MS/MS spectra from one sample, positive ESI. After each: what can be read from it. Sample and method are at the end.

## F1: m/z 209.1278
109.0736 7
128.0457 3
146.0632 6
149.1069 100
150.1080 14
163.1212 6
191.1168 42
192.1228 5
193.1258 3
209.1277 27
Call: Best ion formula, uncertain: C11H17N2O2+. This scan alone may not settle the call. Retention 0.8 min.
Fragment ions: 149.1069 C9H13N2+ (loss of C2H4O2) | 163.1212 C10H15N2+ (loss of CH2O2) | 191.1168 C11H15N2O+ (loss of H2O) | 209.1277 C11H17N2O2+ precursor

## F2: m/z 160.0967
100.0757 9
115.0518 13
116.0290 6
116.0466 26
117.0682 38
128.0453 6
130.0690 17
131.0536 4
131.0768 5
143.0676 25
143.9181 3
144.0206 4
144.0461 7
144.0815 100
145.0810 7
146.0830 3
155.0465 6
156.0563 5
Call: Ion formula C7H14NO3+; adduct and structure open. Much of the strong signal is not assigned to this ion. Retention 1.0 min.

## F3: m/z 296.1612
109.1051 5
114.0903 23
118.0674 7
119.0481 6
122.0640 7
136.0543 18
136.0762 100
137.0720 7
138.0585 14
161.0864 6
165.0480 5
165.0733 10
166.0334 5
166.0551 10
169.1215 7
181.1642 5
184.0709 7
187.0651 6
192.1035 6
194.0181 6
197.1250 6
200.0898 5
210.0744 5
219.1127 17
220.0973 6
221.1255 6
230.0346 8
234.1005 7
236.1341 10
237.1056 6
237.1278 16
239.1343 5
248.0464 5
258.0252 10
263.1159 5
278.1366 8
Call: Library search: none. Formula candidates: C12H27NO5P+ 0.15. Retention 1.5 min.

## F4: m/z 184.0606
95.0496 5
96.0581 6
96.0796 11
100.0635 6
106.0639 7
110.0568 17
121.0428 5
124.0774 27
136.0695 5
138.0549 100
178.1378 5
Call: Best ion formula, uncertain: C8H10NO4+. Retention 1.5 min.
Fragment ions: 95.0496 C6H7O+ (loss of C2H3NO3) | 96.0796 C6H10N+ (loss of C2O4) | 106.0639 C7H8N+ (loss of CH2O4) | 138.0549 C7H8NO2+ (loss of CH2O2)

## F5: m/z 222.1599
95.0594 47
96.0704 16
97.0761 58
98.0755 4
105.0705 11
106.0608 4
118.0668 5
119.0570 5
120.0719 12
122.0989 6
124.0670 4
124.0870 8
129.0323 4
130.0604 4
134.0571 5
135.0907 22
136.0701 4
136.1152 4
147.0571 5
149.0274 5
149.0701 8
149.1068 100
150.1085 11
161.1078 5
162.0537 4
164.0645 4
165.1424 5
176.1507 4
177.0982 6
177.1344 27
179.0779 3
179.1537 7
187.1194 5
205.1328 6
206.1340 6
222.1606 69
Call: Best ion formula, uncertain: C12H20N3O+. Retention 2.2 min.
Fragment ions: 95.0594 C5H7N2+ | 97.0761 C5H9N2+ | 105.0705 C8H9+ | 124.0870 C6H10N3+ (loss of C6H10O) | 135.0907 C8H11N2+ (loss of C4H9NO) | 149.0701 C8H9N2O+ (loss of C4H11N) | 149.1068 C9H13N2+ (loss of C3H7NO) | 161.1078 C10H13N2+ (loss of C2H7NO) | 179.1537 C11H19N2+ (loss of HNCO) | 205.1328 C12H17N2O+ (loss of NH3) | 222.1606 C12H20N3O+ precursor

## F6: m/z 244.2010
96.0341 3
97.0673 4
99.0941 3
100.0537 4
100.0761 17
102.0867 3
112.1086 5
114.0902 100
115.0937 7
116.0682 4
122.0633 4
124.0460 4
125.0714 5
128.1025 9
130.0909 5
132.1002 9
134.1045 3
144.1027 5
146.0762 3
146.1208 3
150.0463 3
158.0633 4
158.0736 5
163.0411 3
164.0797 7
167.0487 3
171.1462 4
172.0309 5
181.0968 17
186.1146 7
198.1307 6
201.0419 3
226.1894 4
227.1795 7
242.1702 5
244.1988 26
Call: Best ion formula, uncertain: C12H26N3O2+. Retention 0.4 min.
Fragment ions: 100.0761 C5H10NO+ | 114.0902 C6H12NO+ | 125.0714 C6H9N2O+ | 132.1002 C6H14NO2+ | 144.1027 C7H14NO2+ | 226.1894 C12H24N3O+ (loss of H2O) | 244.1988 C12H26N3O2+ precursor

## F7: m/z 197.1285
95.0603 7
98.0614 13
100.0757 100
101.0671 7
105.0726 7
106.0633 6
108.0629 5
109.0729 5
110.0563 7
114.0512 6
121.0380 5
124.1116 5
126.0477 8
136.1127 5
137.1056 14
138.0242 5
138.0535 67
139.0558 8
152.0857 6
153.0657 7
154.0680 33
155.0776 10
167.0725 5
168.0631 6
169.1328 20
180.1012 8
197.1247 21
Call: Likely formula C10H16N2O2 ([M+H]+, ion C10H17N2O2+). Retention 1.5 min.
Fragment ions: 95.0603 C5H7N2+ | 100.0757 C5H10NO+ (loss of C5H7NO) | 124.1116 C8H14N+ (loss of C2H3NO2) | 136.1127 C9H14N+ (loss of CH3NO2) | 137.1056 C8H13N2+ (loss of C2H4O2) | 138.0535 C7H8NO2+ (loss of C3H9N) | 153.0657 C7H9N2O2+ (loss of C3H8) | 169.1328 C9H17N2O+ (loss of CO) | 180.1012 C10H14NO2+ (loss of NH3)

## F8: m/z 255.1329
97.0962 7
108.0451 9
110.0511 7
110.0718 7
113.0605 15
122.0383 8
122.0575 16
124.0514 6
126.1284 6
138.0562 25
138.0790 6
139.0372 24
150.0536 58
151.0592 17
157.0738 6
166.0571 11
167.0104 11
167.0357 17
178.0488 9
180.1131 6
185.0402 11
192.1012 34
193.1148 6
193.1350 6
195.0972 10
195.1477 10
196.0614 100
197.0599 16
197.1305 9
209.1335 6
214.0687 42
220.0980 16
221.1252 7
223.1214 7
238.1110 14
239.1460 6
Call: Likely formula C12H18N2O4 ([M+H]+, ion C12H19N2O4+). Retention 0.9 min.
Fragment ions: 108.0451 C6H6NO+ | 113.0605 C6H9O2+ | 126.1284 C8H16N+ | 138.0562 C7H8NO2+ | 139.0372 C7H7O3+ | 150.0536 C8H8NO2+ | 178.0488 C9H8NO3+ (loss of C3H11NO) | 192.1012 C11H14NO2+ (loss of CH5NO2) | 193.1350 C11H17N2O+ (loss of CH2O3) | 196.0614 C9H10NO4+ (loss of C3H9N) | 220.0980 C12H14NO3+ (loss of H2O + NH3)

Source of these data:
Source given for the study: animalia
MS platform: maXis
Preparation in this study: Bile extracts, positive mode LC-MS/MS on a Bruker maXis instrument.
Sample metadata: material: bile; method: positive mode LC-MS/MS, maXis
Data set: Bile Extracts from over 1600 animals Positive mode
Tags: Bile Acids, Animals, Bile Salts
Repository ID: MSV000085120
